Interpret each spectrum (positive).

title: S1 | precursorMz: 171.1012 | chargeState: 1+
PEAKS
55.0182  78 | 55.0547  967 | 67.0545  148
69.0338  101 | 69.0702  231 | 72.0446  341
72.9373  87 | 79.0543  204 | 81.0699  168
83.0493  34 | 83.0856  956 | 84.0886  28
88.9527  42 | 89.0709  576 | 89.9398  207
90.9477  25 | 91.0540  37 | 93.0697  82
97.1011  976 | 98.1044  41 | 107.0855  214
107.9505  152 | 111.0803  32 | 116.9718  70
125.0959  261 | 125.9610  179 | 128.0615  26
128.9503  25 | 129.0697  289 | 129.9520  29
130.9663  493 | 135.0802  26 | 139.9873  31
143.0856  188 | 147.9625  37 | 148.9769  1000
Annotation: Composition C9H15O3+; not identified further. Likely class: Lactones. It comes off at 5.6 min.
Annotated peaks: 125.0959 C8H13O+ (loss of CH2O2); 107.0855 C8H11+ (loss of CH2O2 + H2O); 97.1011 C7H13+ (loss of C2H2O3); 93.0697 C7H9+ (loss of C2H6O3); 83.0856 C6H11+ (loss of C3H4O3); 81.0699 C6H9+ (loss of C3H6O3); 79.0543 C6H7+ (loss of C3H8O3); 69.0702 C5H9+; 69.0338 C4H5O+; 67.0545 C5H7+; 55.0547 C4H7+; 55.0182 C3H3O+

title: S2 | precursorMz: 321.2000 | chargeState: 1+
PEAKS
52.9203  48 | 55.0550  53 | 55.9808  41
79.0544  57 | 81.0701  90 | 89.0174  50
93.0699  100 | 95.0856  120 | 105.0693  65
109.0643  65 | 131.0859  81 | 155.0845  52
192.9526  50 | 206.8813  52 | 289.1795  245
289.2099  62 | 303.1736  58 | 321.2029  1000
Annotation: By mass alone: 131.0859 C10H11+, 109.0643 C7H9O+, 105.0693 C8H9+, 95.0856 C7H11+, 93.0699 C7H9+, 81.0701 C6H9+, 79.0544 C6H7+. It comes off at 5.6 min.

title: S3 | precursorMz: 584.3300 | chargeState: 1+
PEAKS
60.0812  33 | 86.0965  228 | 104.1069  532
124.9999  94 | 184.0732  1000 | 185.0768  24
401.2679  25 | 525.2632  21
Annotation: A weak lead: LPC 22:6;O, C30H50NO8P, [M+H]+. It comes off at 5.6 min.
Annotated peaks: 184.0732 C5H15NO4P+; 124.9999 C2H6O4P+; 104.1069 C5H14NO+; 86.0965 C5H12N+

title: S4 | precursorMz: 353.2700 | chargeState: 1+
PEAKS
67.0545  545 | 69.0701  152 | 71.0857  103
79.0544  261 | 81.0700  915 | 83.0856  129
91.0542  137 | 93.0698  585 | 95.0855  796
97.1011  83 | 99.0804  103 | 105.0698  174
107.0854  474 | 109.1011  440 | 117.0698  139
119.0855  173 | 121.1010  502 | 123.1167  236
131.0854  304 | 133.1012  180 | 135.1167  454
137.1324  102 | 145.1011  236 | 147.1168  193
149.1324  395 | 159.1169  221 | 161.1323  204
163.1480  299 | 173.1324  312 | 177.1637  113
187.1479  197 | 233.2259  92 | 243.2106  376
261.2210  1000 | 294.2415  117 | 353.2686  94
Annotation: By mass alone: 163.1480 C12H19+, 161.1323 C12H17+, 149.1324 C11H17+, 147.1168 C11H15+, 145.1011 C11H13+, 137.1324 C10H17+, 135.1167 C10H15+, 133.1012 C10H13+, 131.0854 C10H11+, 123.1167 C9H15+, 121.1010 C9H13+, 119.0855 C9H11+, 117.0698 C9H9+, 109.1011 C8H13+, 107.0854 C8H11+, 105.0698 C8H9+, 99.0804 C6H11O+, 97.1011 C7H13+, 95.0855 C7H11+, 93.0698 C7H9+, 91.0542 C7H7+, 83.0856 C6H11+, 81.0700 C6H9+, 79.0544 C6H7+, 71.0857 C5H11+, 69.0701 C5H9+, 67.0545 C5H7+. It comes off at 5.6 min.

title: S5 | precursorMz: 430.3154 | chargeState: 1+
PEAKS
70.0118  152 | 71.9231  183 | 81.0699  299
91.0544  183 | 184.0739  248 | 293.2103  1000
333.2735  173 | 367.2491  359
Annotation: By mass alone: 91.0544 C7H7+, 81.0699 C6H9+. Often a marker: 91.0544 (benzyl or tropylium); isomers are possible. It comes off at 5.6 min.

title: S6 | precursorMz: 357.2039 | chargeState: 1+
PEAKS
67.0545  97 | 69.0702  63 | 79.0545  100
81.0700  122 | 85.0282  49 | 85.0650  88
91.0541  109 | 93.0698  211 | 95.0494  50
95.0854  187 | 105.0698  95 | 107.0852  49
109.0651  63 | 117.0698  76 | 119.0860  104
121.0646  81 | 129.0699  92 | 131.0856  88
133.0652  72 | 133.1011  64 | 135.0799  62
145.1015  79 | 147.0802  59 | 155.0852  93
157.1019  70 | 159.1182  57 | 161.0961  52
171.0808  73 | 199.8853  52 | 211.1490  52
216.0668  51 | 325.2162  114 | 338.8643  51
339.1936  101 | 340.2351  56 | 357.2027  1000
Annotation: Losses from the precursor: H2O to 339.1936. Ranked ion formulas (unconfirmed): C22H29O4+, score 0.80. Assuming C22H29O4+: fragment formulas: 171.0808 C12H11O+, 161.0961 C11H13O+, 157.1019 C12H13+, 155.0852 C12H11+, 147.0802 C10H11O+, 145.1015 C11H13+, 135.0799 C9H11O+, 133.1011 C10H13+, 133.0652 C9H9O+, 131.0856 C10H11+, 129.0699 C10H9+, 121.0646 C8H9O+, 119.0860 C9H11+, 117.0698 C9H9+, 109.0651 C7H9O+, 107.0852 C8H11+, 105.0698 C8H9+, 95.0854 C7H11+, 95.0494 C6H7O+, 93.0698 C7H9+, 91.0541 C7H7+, 85.0650 C5H9O+, 85.0282 C4H5O2+, 81.0700 C6H9+, 79.0545 C6H7+, 69.0702 C5H9+, 67.0545 C5H7+. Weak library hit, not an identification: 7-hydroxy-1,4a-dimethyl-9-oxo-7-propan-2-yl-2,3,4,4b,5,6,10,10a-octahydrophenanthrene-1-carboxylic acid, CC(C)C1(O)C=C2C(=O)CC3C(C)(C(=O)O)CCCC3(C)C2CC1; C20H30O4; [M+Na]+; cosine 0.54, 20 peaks. It comes off at 5.6 min.

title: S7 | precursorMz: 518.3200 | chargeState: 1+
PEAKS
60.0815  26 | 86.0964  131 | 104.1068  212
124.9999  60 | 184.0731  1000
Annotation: Ion formula probably C24H50NNaO7P+. The call may need more than this one scan. It comes off at 5.6 min.
Annotated peaks: 104.1068 C5H14NO+; 86.0964 C5H12N+

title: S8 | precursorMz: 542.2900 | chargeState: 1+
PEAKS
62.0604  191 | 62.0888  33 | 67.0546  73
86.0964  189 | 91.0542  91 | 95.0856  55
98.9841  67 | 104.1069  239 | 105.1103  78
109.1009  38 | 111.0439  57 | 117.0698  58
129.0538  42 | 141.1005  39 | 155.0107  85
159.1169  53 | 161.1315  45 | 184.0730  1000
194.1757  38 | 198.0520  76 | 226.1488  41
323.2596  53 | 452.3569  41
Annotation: By mass alone: 159.1169 C12H15+, 117.0698 C9H9+, 111.0439 C6H7O2+, 104.1069 C5H14NO+, 95.0856 C7H11+, 91.0542 C7H7+, 86.0964 C5H12N+, 67.0546 C5H7+, 62.0604 C2H8NO+. Often a marker: 104.1069 (choline); isomers are possible. It comes off at 5.6 min.

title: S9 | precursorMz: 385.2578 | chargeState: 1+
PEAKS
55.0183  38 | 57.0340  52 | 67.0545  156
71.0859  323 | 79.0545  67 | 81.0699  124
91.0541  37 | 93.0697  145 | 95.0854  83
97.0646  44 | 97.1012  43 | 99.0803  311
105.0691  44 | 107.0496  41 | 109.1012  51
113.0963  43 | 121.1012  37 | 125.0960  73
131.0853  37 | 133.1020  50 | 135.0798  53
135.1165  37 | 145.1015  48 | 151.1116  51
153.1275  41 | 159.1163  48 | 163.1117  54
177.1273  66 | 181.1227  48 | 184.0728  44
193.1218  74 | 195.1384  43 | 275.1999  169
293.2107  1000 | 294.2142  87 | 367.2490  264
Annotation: A weak lead: MG 18:3;O2, C21H36O6, [M+H]+. It comes off at 5.6 min.
Annotated peaks: 293.2107 C18H29O3+ (loss of C3H8O3); 275.1999 C18H27O2+; 195.1384 C12H19O2+; 193.1218 C12H17O2+; 181.1227 C11H17O2+; 177.1273 C12H17O+; 163.1117 C11H15O+; 159.1163 C12H15+; 153.1275 C10H17O+; 151.1116 C10H15O+; 145.1015 C11H13+; 135.0798 C9H11O+; 133.1020 C10H13+; 125.0960 C8H13O+; 113.0963 C7H13O+; 109.1012 C8H13+; 107.0496 C7H7O+; 105.0691 C8H9+; 99.0803 C6H11O+; 97.1012 C7H13+; 97.0646 C6H9O+; 95.0854 C7H11+; 93.0697 C7H9+; 81.0699 C6H9+; 79.0545 C6H7+; 71.0859 C5H11+; 67.0545 C5H7+; 57.0340 C3H5O+

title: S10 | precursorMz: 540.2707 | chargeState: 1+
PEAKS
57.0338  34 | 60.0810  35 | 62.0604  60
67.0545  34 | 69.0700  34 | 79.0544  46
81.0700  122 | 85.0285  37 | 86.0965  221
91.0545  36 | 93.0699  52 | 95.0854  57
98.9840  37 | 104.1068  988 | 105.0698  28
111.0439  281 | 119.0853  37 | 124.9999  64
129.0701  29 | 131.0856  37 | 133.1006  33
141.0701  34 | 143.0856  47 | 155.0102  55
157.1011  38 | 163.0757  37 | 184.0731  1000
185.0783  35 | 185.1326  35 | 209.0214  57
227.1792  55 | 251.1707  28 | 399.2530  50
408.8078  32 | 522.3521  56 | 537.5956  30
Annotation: By mass alone: 111.0439 C6H7O2+, 104.1068 C5H14NO+, 95.0854 C7H11+, 93.0699 C7H9+, 86.0965 C5H12N+, 81.0700 C6H9+, 62.0604 C2H8NO+. Often a marker: 104.1068 (choline); isomers are possible. Ranked ion formulas (unconfirmed): C27H43NO8P+, score 0.37. It comes off at 5.6 min.

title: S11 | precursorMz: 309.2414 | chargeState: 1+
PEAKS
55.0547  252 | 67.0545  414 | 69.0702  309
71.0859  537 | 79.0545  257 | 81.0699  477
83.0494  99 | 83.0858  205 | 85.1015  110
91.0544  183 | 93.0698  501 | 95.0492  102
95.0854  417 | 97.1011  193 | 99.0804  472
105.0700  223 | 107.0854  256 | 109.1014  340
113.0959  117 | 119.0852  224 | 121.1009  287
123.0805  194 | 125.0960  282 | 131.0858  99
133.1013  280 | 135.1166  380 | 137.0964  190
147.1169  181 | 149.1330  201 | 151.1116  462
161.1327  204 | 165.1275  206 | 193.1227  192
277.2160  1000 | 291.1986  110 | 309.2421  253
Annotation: A weak lead: FA 18:3;O methyl ester, C19H32O3, [M+H]+. It comes off at 5.7 min.
Annotated peaks: 309.2421 precursor; 277.2160 C18H29O2+ (loss of CH4O); 193.1227 C12H17O2+; 165.1275 C11H17O+; 161.1327 C12H17+; 151.1116 C10H15O+; 149.1330 C11H17+; 147.1169 C11H15+; 137.0964 C9H13O+; 135.1166 C10H15+; 133.1013 C10H13+; 131.0858 C10H11+; 125.0960 C8H13O+; 123.0805 C8H11O+; 121.1009 C9H13+; 119.0852 C9H11+; 113.0959 C7H13O+; 109.1014 C8H13+; 107.0854 C8H11+; 105.0700 C8H9+; 99.0804 C6H11O+; 97.1011 C7H13+; 95.0854 C7H11+; 95.0492 C6H7O+; 93.0698 C7H9+; 91.0544 C7H7+; 85.1015 C6H13+; 83.0858 C6H11+; 83.0494 C5H7O+; 81.0699 C6H9+; 79.0545 C6H7+; 71.0859 C5H11+; 69.0702 C5H9+; 67.0545 C5H7+; 55.0547 C4H7+

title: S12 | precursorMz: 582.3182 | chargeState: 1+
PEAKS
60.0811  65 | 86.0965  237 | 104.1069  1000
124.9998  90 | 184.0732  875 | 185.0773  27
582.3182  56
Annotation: Ion formula probably C30H49NO8P+. Likely class: Glycerophospholipids. It comes off at 5.7 min.
Annotated peaks: 582.3182 precursor; 184.0732 C5H15NO4P+; 124.9998 C2H6O4P+; 104.1069 C5H14NO+; 86.0965 C5H12N+; 60.0811 C3H10N+

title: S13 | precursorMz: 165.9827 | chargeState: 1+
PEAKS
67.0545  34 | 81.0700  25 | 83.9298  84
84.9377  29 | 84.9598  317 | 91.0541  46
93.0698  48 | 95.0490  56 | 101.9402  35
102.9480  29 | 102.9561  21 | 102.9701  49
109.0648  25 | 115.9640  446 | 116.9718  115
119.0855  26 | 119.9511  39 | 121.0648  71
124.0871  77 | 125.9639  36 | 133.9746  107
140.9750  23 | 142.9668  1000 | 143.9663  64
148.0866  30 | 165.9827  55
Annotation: Likely inorganic or metal-containing ion. It comes off at 5.7 min.

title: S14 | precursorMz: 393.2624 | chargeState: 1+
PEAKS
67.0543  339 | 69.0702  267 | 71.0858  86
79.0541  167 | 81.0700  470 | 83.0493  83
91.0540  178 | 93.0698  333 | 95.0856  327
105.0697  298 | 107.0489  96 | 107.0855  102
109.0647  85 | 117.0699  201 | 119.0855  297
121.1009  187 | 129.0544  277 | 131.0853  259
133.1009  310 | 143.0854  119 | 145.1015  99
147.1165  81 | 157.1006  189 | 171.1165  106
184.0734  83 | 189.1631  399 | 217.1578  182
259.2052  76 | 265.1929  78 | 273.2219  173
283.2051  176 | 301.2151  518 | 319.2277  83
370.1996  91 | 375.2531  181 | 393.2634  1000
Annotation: A weak lead: MG 20:5;O, C23H36O5, [M+H]+. It comes off at 5.7 min.
Annotated peaks: 393.2634 precursor; 375.2531 C23H35O4+ (loss of H2O); 301.2151 C20H29O2+ (loss of C3H8O3); 283.2051 C20H27O+; 273.2219 C19H29O+; 259.2052 C18H27O+; 217.1578 C15H21O+; 189.1631 C14H21+; 184.0734 C9H12O4+•; 171.1165 C13H15+; 157.1006 C12H13+; 147.1165 C11H15+; 145.1015 C11H13+; 143.0854 C11H11+; 133.1009 C10H13+; 131.0853 C10H11+; 129.0544 C6H9O3+; 121.1009 C9H13+; 119.0855 C9H11+; 117.0699 C9H9+; 109.0647 C7H9O+; 107.0855 C8H11+; 107.0489 C7H7O+; 105.0697 C8H9+; 95.0856 C7H11+; 93.0698 C7H9+; 91.0540 C7H7+; 83.0493 C5H7O+; 81.0700 C6H9+; 79.0541 C6H7+; 71.0858 C5H11+; 69.0702 C5H9+; 67.0543 C5H7+

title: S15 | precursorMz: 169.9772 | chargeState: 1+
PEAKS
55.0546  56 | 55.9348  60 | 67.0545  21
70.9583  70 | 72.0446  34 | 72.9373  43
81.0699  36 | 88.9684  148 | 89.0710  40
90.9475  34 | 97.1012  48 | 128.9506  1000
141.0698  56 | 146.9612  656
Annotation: Likely inorganic or metal-containing ion. It comes off at 5.7 min.

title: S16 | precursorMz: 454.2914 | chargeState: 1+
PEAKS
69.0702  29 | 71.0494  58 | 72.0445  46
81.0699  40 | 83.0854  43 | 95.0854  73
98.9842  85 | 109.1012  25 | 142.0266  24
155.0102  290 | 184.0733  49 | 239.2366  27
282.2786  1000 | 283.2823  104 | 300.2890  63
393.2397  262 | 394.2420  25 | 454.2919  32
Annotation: Likely the lipid LPE 16:0 (C21H44NO7P, [M+H]+). It comes off at 5.7 min.
Annotated peaks: 454.2919 precursor; 393.2397 C19H38O6P+ (loss of C2H7NO); 300.2890 C18H38NO2+; 282.2786 C18H36NO+; 184.0733 C5H15NO4P+; 155.0102 C3H8O5P+; 98.9842 H4O4P+; 95.0854 C7H11+; 83.0854 C6H11+; 81.0699 C6H9+; 72.0445 C3H6NO+; 71.0494 C4H7O+

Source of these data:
Source: Mus musculus
Acquired on: Q Exactive
Preparation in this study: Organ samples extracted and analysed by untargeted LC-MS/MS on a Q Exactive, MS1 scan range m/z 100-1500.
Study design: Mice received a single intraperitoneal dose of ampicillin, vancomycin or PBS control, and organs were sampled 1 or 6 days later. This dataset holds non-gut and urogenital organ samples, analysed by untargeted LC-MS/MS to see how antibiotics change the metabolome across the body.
Material: heart
Sex: female
Title: ABX 3D Mouse Plates 22-28
Tags: 3DMouse
